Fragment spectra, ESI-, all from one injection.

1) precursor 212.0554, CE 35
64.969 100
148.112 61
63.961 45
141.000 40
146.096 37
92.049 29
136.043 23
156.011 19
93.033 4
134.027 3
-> Best ion formula, uncertain: C9H10NO5-. The call may need more than this one scan. The spectrum may be mixed. tR 241 s.

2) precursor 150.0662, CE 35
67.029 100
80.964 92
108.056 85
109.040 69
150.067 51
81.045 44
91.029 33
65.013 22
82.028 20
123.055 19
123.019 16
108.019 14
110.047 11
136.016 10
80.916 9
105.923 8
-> Precursor loses HCN to 123.055, C2H2O to 108.056, C3H6 to 108.019. Fragments with one fitting formula: 123.055 C6H7N2O-, 109.040 C5H5N2O-, 108.056 C5H6N3-, 108.019 C4H2N3O-, 91.029 C5H3N2-, 82.028 C4H4NO-, 81.045 C4H5N2-, 67.029 C3H3N2-. Formula: undetermined. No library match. tR 223 s.

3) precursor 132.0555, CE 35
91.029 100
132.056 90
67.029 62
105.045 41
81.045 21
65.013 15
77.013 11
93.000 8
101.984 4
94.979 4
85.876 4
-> Precursor loses HCN to 105.045. Fragments with one fitting formula: 105.045 C6H5N2-, 91.029 C5H3N2-. Formula: undetermined. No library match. tR 239 s.

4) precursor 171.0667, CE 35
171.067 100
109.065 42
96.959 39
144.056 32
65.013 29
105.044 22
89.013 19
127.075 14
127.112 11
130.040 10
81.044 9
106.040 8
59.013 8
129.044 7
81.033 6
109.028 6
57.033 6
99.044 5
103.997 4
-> Best ion formula, uncertain: C9H7N4-. May be an in-source fragment. The spectrum may be mixed. tR 227 s.
Peaks: 171.067 C9H7N4- (precursor); 144.056 C8H6N3-; 130.040 C7H4N3-; 129.044 C8H5N2-; 106.040 C5H4N3-; 105.044 C6H5N2-; 81.033 C3H3N3-•; 65.013 C3HN2-

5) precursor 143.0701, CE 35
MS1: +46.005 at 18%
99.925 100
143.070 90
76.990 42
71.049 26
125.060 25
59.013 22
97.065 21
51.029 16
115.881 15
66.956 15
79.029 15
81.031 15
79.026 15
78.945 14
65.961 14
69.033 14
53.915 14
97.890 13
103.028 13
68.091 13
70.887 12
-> Precursor loses H2O to 125.060, CH2O2 to 97.065. Fragments with one fitting formula: 125.060 C7H9O2-, 97.065 C6H9O-, 59.013 C2H3O2-. Formula: undetermined. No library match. tR 234 s.

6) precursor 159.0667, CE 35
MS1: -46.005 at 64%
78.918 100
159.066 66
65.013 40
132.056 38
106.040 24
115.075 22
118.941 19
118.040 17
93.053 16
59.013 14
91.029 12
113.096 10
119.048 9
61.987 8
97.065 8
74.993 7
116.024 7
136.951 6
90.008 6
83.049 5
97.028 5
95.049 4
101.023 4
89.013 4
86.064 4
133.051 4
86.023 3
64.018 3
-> Best ion formula, uncertain: C8H7N4-. A better scan would help confirm this. tR 241 s.

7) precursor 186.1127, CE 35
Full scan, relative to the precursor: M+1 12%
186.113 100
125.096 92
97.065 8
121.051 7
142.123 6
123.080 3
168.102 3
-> [M-H]- of C9H17NO3; best candidate, uncertain: 9-amino-9-oxononanoic acid, NC(=O)CCCCCCCC(=O)O. tR 236 s.
Chance of each structure for C9H17NO3 [M-H]-: 9-amino-9-oxononanoic acid, NC(=O)CCCCCCCC(=O)O, p=52%; 8-amino-2-methyl-8-oxooctanoic acid, CC(CCCCCC(N)=O)C(=O)O, p=4%; other, p=44%
Peaks: 186.113 C9H16NO3- (precursor); 142.123 C8H16NO-; 125.096 C8H13O-; 97.065 C6H9O-

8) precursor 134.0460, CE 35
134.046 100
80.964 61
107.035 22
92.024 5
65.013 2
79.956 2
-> Precursor loses HCN to 107.035. Fragments with one fitting formula: 107.035 C4H3N4-, 92.024 C4H2N3-. Formula: undetermined. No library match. The spectrum may be mixed. tR 217 s.

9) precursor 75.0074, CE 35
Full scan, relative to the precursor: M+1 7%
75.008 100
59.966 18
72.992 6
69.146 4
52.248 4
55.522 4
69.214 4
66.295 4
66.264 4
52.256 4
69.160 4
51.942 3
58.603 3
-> Reads as inorganic or metal-containing ion. tR 220 s.

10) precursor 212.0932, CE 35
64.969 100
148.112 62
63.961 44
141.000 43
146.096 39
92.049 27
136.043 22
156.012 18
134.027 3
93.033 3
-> Fragments with one fitting formula: 148.112 C10H14N-, 146.096 C10H12N-, 92.049 C6H6N-. Formula: undetermined. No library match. The spectrum may be mixed. tR 218 s.

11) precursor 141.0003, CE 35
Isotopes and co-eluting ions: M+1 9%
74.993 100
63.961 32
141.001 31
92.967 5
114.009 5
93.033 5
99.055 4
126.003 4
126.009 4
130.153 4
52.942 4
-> Reads as inorganic or metal-containing ion. A better scan would help confirm this. tR 221 s.

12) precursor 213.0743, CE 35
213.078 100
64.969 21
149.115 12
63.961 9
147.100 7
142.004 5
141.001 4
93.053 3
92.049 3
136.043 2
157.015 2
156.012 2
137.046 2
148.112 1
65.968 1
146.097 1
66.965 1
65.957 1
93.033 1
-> Fragments with one fitting formula: 92.049 C6H6N-. Formula: undetermined. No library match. The spectrum may be mixed. tR 225 s.

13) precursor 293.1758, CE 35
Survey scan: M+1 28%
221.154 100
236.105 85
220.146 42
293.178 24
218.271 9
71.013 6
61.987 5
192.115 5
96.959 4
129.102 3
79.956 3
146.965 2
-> Composition C17H25O4-; not identified further. A better scan would help confirm this. tR 237 s.

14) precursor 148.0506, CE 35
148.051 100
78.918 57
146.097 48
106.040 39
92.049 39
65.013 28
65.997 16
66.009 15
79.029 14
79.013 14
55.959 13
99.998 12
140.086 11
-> Precursor loses C2H2O to 106.040. Fragments with one fitting formula: 106.040 C5H4N3-, 92.049 C6H6N-, 79.029 C4H3N2-. Formula: undetermined. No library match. The spectrum may be mixed. tR 228 s.

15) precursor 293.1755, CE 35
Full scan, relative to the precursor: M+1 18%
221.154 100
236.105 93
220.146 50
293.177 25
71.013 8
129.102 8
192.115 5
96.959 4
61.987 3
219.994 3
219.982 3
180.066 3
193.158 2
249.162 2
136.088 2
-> Composition C17H25O4-; not identified further. A better scan would help confirm this. tR 212 s.

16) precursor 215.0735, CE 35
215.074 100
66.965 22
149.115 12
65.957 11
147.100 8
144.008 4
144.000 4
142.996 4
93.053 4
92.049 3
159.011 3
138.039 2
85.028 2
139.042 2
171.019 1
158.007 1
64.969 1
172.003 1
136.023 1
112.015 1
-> Precursor loses C4H8 to 159.011. Fragments with one fitting formula: 85.028 C4H5O2-. Formula: undetermined. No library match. tR 227 s.

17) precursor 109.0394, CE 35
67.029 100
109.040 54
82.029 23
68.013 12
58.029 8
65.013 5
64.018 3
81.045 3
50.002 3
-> Precursor loses HCN to 82.029, C2H2O to 67.029. Fragments with one fitting formula: 82.029 C4H4NO-, 68.013 C3H2NO-, 67.029 C3H3N2-. Formula: undetermined. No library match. tR 231 s.

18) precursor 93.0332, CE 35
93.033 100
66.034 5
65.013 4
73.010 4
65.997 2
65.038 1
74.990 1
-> Fragments with one fitting formula: 65.038 C5H5-. Formula: undetermined. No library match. The spectrum may be mixed. tR 240 s.

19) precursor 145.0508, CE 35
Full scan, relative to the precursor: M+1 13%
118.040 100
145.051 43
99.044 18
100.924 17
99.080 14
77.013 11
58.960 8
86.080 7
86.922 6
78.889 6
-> Precursor loses HCN to 118.040, CH2O2 to 99.044. Fragments with one fitting formula: 118.040 C6H4N3-. Formula: undetermined. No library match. tR 222 s.

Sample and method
Acquired on: Q Exactive
Time: 48 hours
Setting: Puget Sound seawater, 8 m depth, summer
Dose: 90 nM
Latitude and longitude as deposited: 48.15 N, 123.01 W
Material: marine particulate matter on filter
Method: HILIC negative mode DDA
Treatment: 13C7,15N-labelled homarine
Data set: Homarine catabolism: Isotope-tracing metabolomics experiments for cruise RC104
